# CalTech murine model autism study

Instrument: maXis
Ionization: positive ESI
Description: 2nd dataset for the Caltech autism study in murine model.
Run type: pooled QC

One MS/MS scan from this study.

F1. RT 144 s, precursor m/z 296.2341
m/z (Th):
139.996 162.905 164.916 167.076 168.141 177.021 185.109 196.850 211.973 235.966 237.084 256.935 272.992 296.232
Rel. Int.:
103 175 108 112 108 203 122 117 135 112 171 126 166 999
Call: Composition C16H30N3O2+; not identified further. A better scan would help confirm this. Much of the strong signal is not assigned to this ion.
